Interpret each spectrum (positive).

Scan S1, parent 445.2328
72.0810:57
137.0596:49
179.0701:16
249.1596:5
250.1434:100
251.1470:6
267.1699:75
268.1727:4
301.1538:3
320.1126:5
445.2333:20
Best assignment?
Tentatively JBIR-94, COc1cc(CCC(=O)NCCCCNC(=O)CCc2ccc(O)c(OC)c2)ccc1O (C24H32N2O6, [M+H]+). Likely class: Phenols. RT 203 s.
Possible structures for C24H32N2O6 [M+H]+ (probability): 70% JBIR-94, COc1cc(CCC(=O)NCCCCNC(=O)CCc2ccc(O)c(OC)c2)ccc1O; 30% not listed
Peak formulas, by exact mass: m/z 445.2333 C24H33N2O6+ precursor; m/z 320.1126 C16H18NO6+; m/z 267.1699 C14H23N2O3+; m/z 250.1434 C14H20NO3+; m/z 249.1596 C14H21N2O2+; m/z 179.0701 C10H11O3+; m/z 137.0596 C8H9O2+; m/z 72.0810 C4H10N+

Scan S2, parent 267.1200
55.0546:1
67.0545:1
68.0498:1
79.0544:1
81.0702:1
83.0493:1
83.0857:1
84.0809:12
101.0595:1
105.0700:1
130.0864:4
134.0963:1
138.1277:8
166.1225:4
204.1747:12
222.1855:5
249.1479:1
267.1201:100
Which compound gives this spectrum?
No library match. No confident formula. Small ions: 130.0864 C6H12NO2+, 84.0809 C5H10N+, 68.0498 C4H6N+, 67.0545 C5H7+, 55.0546 C4H7+. RT 210 s.

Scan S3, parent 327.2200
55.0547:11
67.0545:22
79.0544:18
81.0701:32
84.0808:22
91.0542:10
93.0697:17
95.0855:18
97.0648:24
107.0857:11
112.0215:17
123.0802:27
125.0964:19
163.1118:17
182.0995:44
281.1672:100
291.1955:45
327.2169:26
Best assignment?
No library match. No confident formula. Small ions: 163.1118 C11H15O+, 125.0964 C8H13O+, 107.0857 C8H11+, 97.0648 C6H9O+, 95.0855 C7H11+, 93.0697 C7H9+, 91.0542 C7H7+, 84.0808 C5H10N+, 81.0701 C6H9+, 79.0544 C6H7+, 67.0545 C5H7+, 55.0547 C4H7+. RT 206 s.

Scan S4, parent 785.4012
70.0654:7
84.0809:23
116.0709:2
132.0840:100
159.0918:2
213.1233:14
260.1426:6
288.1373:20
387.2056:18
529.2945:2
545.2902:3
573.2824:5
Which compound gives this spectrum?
C38H57N8O8S+; most likely C38H56N8O8S as [M+H]+. No structure assigned. RT 213 s.
Possible structures for C38H56N8O8S [M+H]+ (probability): 10% CSCCC(C(=O)NC(CCC(N)=O)C(=O)NC(C(=O)NC(Cc1c[nH]c2ccccc12)C(=O)N1CCCC1C(=O)N1CCCC1C(=O)O)C(C)C)N(C)C (in silico); 90% not listed
Peak formulas, by exact mass: m/z 132.0840 C6H14NS+; m/z 84.0809 C5H10N+; m/z 70.0654 C4H8N+

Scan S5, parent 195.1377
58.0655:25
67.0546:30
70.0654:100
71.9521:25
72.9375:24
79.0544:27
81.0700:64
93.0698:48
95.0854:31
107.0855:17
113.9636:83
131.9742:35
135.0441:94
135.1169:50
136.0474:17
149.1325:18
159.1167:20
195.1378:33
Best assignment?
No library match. No confident formula. Mass differences fit 2 H2O to 159.1167, CH2O2 to 149.1325, C2H4O2 to 135.1169. Small ions: 149.1325 C11H17+, 135.1169 C10H15+, 107.0855 C8H11+, 95.0854 C7H11+, 93.0698 C7H9+, 81.0700 C6H9+, 79.0544 C6H7+, 67.0546 C5H7+, 58.0655 C3H8N+. RT 209 s.

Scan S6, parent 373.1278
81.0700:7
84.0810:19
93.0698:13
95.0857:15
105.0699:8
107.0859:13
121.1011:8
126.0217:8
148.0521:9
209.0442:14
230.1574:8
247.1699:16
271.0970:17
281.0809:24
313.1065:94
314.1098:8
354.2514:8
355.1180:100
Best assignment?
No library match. No confident formula. Mass differences fit H2O to 355.1180, C2H4O2 to 313.1065. Small ions: 121.1011 C9H13+, 107.0859 C8H11+, 105.0699 C8H9+, 95.0857 C7H11+, 93.0698 C7H9+, 84.0810 C5H10N+, 81.0700 C6H9+. RT 215 s.

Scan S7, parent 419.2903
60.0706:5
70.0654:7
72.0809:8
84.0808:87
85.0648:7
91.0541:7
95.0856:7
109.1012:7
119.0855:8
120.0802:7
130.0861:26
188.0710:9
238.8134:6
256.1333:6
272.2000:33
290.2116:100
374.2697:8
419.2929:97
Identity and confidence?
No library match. Formula candidates: C24H39N2O4+ 0.88. The first would be C24H38N2O4 as [M+H]+. Assuming C24H39N2O4+: assigned ions: 374.2697 C23H36NO3+, 290.2116 C18H28NO2+, 272.2000 C18H26NO+, 188.0710 C11H10NO2+, 130.0861 C6H12NO2+, 120.0802 C8H10N+, 119.0855 C9H11+, 109.1012 C8H13+, 95.0856 C7H11+, 91.0541 C7H7+, 85.0648 C5H9O+, 84.0808 C5H10N+, 72.0809 C4H10N+, 70.0654 C4H8N+. RT 207 s.

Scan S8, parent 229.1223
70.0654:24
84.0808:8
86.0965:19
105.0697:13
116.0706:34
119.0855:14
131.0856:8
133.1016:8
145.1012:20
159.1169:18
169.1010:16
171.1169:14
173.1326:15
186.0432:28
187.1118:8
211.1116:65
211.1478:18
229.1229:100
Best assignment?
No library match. No confident formula. Mass differences fit H2O to 211.1116, C2H2O to 187.1118, C2H4O2 to 169.1010. Small ions: 173.1326 C13H17+, 171.1169 C13H15+, 169.1010 C13H13+, 159.1169 C12H15+, 145.1012 C11H13+, 133.1016 C10H13+, 131.0856 C10H11+, 119.0855 C9H11+, 105.0697 C8H9+, 86.0965 C5H12N+, 84.0808 C5H10N+, 70.0654 C4H8N+. RT 215 s.

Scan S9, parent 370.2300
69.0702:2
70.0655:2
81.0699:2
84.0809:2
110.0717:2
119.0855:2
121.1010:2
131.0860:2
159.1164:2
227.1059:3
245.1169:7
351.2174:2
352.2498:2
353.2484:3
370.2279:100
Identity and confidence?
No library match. No confident formula. Small ions: 159.1164 C12H15+, 131.0860 C10H11+, 121.1010 C9H13+, 119.0855 C9H11+, 84.0809 C5H10N+, 81.0699 C6H9+, 70.0655 C4H8N+, 69.0702 C5H9+. RT 214 s.

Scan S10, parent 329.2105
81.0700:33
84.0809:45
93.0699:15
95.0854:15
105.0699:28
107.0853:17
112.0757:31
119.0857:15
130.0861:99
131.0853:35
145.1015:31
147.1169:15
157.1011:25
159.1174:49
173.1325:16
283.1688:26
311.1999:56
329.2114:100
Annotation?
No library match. No confident formula. Mass differences fit H2O to 311.1999, C2H6O to 283.1688. Small ions: 173.1325 C13H17+, 159.1174 C12H15+, 157.1011 C12H13+, 147.1169 C11H15+, 145.1015 C11H13+, 131.0853 C10H11+, 119.0857 C9H11+, 112.0757 C6H10NO+, 107.0853 C8H11+, 105.0699 C8H9+, 95.0854 C7H11+, 93.0699 C7H9+, 84.0809 C5H10N+, 81.0700 C6H9+. RT 206 s.

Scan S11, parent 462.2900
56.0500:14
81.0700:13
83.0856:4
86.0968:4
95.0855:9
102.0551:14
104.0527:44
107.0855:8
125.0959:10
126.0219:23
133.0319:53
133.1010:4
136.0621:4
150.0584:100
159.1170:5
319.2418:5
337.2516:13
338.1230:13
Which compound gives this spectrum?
Best ion formula, uncertain: C23H44NO6S+. A better scan would help confirm this. RT 213 s.
Peak formulas, by exact mass: m/z 159.1170 C12H15+; m/z 150.0584 C5H12NO2S+; m/z 133.1010 C10H13+; m/z 133.0319 C5H9O2S+; m/z 126.0219 C2H8NO3S+; m/z 125.0959 C8H13O+; m/z 107.0855 C8H11+; m/z 104.0527 C4H10NS+; m/z 102.0551 C4H8NO2+; m/z 95.0855 C7H11+; m/z 86.0968 C5H12N+; m/z 81.0700 C6H9+; m/z 56.0500 C3H6N+

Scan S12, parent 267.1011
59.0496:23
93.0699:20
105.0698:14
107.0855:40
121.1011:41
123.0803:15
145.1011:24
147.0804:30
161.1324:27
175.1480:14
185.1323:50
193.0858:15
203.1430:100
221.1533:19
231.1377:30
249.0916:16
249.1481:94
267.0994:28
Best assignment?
The ion is C17H15O3+. RT 206 s.

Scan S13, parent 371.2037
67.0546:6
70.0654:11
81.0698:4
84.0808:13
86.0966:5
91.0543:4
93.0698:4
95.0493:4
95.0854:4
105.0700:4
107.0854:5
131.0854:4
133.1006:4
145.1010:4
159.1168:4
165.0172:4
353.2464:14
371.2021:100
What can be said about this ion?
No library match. No confident formula. Small ions: 159.1168 C12H15+, 145.1010 C11H13+, 133.1006 C10H13+, 131.0854 C10H11+, 107.0854 C8H11+, 105.0700 C8H9+, 95.0854 C7H11+, 95.0493 C6H7O+, 93.0698 C7H9+, 91.0543 C7H7+, 86.0966 C5H12N+, 84.0808 C5H10N+, 81.0698 C6H9+, 70.0654 C4H8N+, 67.0546 C5H7+. RT 207 s.

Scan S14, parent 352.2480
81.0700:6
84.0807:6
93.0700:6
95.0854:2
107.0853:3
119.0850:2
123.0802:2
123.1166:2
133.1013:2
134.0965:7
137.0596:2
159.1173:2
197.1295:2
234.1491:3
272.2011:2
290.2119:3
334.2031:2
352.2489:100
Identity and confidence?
Best ion formula, uncertain: C20H34NO4+. RT 209 s.
Peak formulas, by exact mass: m/z 352.2489 C20H34NO4+ precursor; m/z 290.2119 C18H28NO2+; m/z 272.2011 C18H26NO+; m/z 234.1491 C14H20NO2+; m/z 159.1173 C12H15+; m/z 137.0596 C8H9O2+; m/z 134.0965 C9H12N+; m/z 133.1013 C10H13+; m/z 123.1166 C9H15+; m/z 123.0802 C8H11O+; m/z 119.0850 C9H11+; m/z 107.0853 C8H11+; m/z 95.0854 C7H11+; m/z 93.0700 C7H9+; m/z 84.0807 C5H10N+; m/z 81.0700 C6H9+

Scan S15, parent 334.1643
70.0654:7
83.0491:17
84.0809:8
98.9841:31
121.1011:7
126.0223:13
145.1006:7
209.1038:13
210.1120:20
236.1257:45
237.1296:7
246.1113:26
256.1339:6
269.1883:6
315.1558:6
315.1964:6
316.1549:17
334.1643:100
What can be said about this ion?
Best ion formula, uncertain: C18H24NO5+. RT 208 s.
Peak formulas, by exact mass: m/z 334.1643 C18H24NO5+ precursor; m/z 316.1549 C18H22NO4+; m/z 256.1339 C16H18NO2+; m/z 246.1113 C14H16NO3+; m/z 210.1120 C11H16NO3+; m/z 209.1038 C11H15NO3+•; m/z 145.1006 C11H13+; m/z 121.1011 C9H13+; m/z 84.0809 C5H10N+; m/z 83.0491 C5H7O+; m/z 70.0654 C4H8N+

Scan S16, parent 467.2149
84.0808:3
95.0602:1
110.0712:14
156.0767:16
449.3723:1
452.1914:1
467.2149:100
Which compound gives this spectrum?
The ion is C24H32N2NaO6+. This ion alone may not settle the call. RT 203 s.

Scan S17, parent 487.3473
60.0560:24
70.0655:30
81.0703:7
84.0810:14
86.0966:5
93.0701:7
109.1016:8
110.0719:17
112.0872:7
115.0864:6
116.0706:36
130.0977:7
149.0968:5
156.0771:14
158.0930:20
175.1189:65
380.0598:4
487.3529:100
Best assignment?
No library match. No confident formula. Small ions: 149.0968 C10H13O+, 116.0706 C5H10NO2+, 115.0864 C5H11N2O+, 109.1016 C8H13+, 93.0701 C7H9+, 86.0966 C5H12N+, 84.0810 C5H10N+, 81.0703 C6H9+, 70.0655 C4H8N+. RT 210 s.

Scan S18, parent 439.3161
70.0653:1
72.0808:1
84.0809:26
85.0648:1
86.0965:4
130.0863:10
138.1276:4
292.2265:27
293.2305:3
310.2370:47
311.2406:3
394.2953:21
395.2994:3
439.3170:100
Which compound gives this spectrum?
Best ion formula, uncertain: C24H43N2O5+. A better scan would help confirm this. RT 205 s.
Peak formulas, by exact mass: m/z 439.3170 C24H43N2O5+ precursor; m/z 394.2953 C23H40NO4+; m/z 310.2370 C18H32NO3+; m/z 292.2265 C18H30NO2+; m/z 138.1276 C9H16N+; m/z 130.0863 C6H12NO2+; m/z 86.0965 C5H12N+; m/z 84.0809 C5H10N+

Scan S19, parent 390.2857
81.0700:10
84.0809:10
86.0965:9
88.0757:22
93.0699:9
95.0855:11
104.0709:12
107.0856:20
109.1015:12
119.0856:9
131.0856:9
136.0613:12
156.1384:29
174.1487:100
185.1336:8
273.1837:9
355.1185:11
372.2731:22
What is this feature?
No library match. Formula candidates: C20H40NO6+ 0.76. The first would be C20H39NO6 as [M+H]+. Assuming C20H40NO6+: fragments: 372.2731 C20H38NO5+, 273.1837 C18H25O2+, 174.1487 C9H20NO2+, 156.1384 C9H18NO+, 136.0613 C4H10NO4+, 131.0856 C10H11+, 119.0856 C9H11+, 109.1015 C8H13+, 107.0856 C8H11+, 104.0709 C4H10NO2+, 95.0855 C7H11+, 93.0699 C7H9+, 88.0757 C4H10NO+, 86.0965 C5H12N+, 84.0809 C5H10N+, 81.0700 C6H9+. RT 215 s.

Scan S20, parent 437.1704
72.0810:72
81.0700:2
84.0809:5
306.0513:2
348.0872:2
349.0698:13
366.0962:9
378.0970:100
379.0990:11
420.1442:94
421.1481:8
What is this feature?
Best ion formula, uncertain: C24H25N2O6+. RT 207 s.
Peak formulas, by exact mass: m/z 420.1442 C24H22NO6+; m/z 378.0970 C21H16NO6+; m/z 366.0962 C20H16NO6+; m/z 349.0698 C20H13O6+; m/z 84.0809 C5H10N+; m/z 72.0810 C4H10N+

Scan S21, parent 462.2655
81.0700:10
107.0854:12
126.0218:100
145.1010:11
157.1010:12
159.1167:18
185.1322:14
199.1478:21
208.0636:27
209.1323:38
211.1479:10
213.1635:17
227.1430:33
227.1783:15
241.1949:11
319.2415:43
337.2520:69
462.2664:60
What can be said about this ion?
Best ion formula, uncertain: C26H40NO4S+. Possibly formed in the source. RT 214 s.
Peak formulas, by exact mass: m/z 462.2664 C26H40NO4S+ precursor; m/z 337.2520 C24H33O+; m/z 319.2415 C24H31+; m/z 241.1949 C18H25+; m/z 227.1783 C17H23+; m/z 227.1430 C16H19O+; m/z 213.1635 C16H21+; m/z 211.1479 C16H19+; m/z 209.1323 C16H17+; m/z 208.0636 C7H14NO4S+; m/z 199.1478 C15H19+; m/z 185.1322 C14H17+; m/z 159.1167 C12H15+; m/z 157.1010 C12H13+; m/z 145.1010 C11H13+; m/z 126.0218 C2H8NO3S+; m/z 107.0854 C8H11+; m/z 81.0700 C6H9+

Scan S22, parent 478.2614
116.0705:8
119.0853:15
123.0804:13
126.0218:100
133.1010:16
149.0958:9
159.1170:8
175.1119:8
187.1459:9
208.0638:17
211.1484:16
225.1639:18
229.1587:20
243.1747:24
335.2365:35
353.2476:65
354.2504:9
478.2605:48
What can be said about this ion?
C26H40NO5S+; most likely C26H43NO7S as [M+H-2H2O]+. No structure assigned. RT 204 s.
Possible structures (probability): 7% CC(CCC(=O)NCCS(=O)(=O)O)C1CCC2C3C=CC4CC(=O)CCC4(C)C3CC(O)C12C as [M+H-H2O]+ (in silico); 4% CC(CCC(=O)NCCS(=O)(=O)O)C1CCC2=C3CCC4CC(=O)CCC4(C)C3C=CC21C as [M+H]+ (in silico); 89% not listed
Peak formulas, by exact mass: m/z 478.2605 C26H40NO5S+ precursor; m/z 353.2476 C24H33O2+; m/z 335.2365 C24H31O+; m/z 243.1747 C17H23O+; m/z 229.1587 C16H21O+; m/z 225.1639 C17H21+; m/z 211.1484 C16H19+; m/z 208.0638 C7H14NO4S+; m/z 175.1119 C12H15O+; m/z 159.1170 C12H15+; m/z 149.0958 C10H13O+; m/z 133.1010 C10H13+; m/z 126.0218 C2H8NO3S+; m/z 123.0804 C8H11O+; m/z 119.0853 C9H11+; m/z 116.0705 C5H10NO2+

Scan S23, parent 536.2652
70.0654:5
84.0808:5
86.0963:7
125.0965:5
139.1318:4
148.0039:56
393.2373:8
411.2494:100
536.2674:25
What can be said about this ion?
Likely CC(CCC(=O)NCCS(=O)(=O)O)C1CCC2C3C(O)CC4CC(=O)CCC4(C)C3CC(O)C12C or a close isomer (C26H43NO7S, [M+Na]+). Likely class: Steroids and steroid derivatives. RT 210 s.
Possible structures for C26H43NO7S [M+Na]+ (probability): 29% CC(CCC(=O)NCCS(=O)(=O)O)C1CCC2C3C(O)CC4CC(=O)CCC4(C)C3CC(O)C12C; 71% not listed
Peak formulas, by exact mass: m/z 536.2674 C26H43NNaO7S+ precursor; m/z 411.2494 C24H36NaO4+; m/z 148.0039 C2H7NNaO3S+; m/z 125.0965 C8H13O+; m/z 86.0963 C5H12N+; m/z 84.0808 C5H10N+; m/z 70.0654 C4H8N+

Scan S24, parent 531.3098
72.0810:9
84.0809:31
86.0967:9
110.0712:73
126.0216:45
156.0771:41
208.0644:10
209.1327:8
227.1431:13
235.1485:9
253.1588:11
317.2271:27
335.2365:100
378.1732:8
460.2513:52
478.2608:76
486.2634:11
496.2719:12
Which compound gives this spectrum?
C26H47N2O7S+; most likely C26H43NO7S as [M+NH4]+. No structure assigned. RT 211 s.
Possible structures for C26H43NO7S [M+NH4]+ (probability): 47% 7-oxo-taurodeoxycholate, CC(CCC(=O)NCCS(=O)(=O)O)C1CCC2C3C(=O)CC4CC(O)CCC4(C)C3CC(O)C12C; 53% not listed
Peak formulas, by exact mass: m/z 496.2719 C26H42NO6S+; m/z 486.2634 C25H42O7S+•; m/z 478.2608 C26H40NO5S+; m/z 460.2513 C26H38NO4S+; m/z 227.1431 C16H19O+; m/z 208.0644 C7H14NO4S+; m/z 126.0216 C2H8NO3S+; m/z 86.0967 C5H12N+; m/z 84.0809 C5H10N+; m/z 72.0810 C4H10N+

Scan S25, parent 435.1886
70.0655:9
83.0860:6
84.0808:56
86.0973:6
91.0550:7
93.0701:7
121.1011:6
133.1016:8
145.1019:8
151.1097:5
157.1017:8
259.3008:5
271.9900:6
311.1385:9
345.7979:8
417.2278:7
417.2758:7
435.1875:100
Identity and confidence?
Best ion formula, uncertain: C23H28N2NaO5+. A better scan would help confirm this. RT 214 s.
Possible structures for C23H28N2O5 [M+Na]+ (probability): 11% CCOc1cccc(C(O)=C2C(=O)C(=O)N(CCCN(C)C)C2c2ccc(C)o2)c1; 4% CCCOc1ccc(C(O)=C2C(=O)C(=O)N(CCCN(C)C)C2c2ccco2)cc1; 4% CC(C)Oc1ccc(C(O)=C2C(=O)C(=O)N(CCCN(C)C)C2c2ccco2)cc1; 81% not listed
Peak formulas, by exact mass: m/z 435.1875 C23H28N2NaO5+ precursor; m/z 311.1385 C18H19N2O3+; m/z 157.1017 C12H13+; m/z 151.1097 C8H16NaO+; m/z 145.1019 C11H13+; m/z 133.1016 C10H13+; m/z 121.1011 C9H13+; m/z 93.0701 C7H9+; m/z 91.0550 C7H7+; m/z 86.0973 C5H12N+; m/z 84.0808 C5H10N+; m/z 83.0860 C6H11+; m/z 70.0655 C4H8N+

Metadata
Source: Mus musculus
MS platform: Q Exactive
Preparation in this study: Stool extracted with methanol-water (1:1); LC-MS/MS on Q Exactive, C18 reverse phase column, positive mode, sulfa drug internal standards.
Run details: latitude and longitude as deposited: 42.06 N, 87.67 W; time: surgery; extract: methanol-water (1:1); treatment: MV; method: C18 reverse phase, positive mode, Q Exactive; strain: C57BL/6N; sleep: sleep deprivation; material: stool
Data set: ONR Primary - Stool
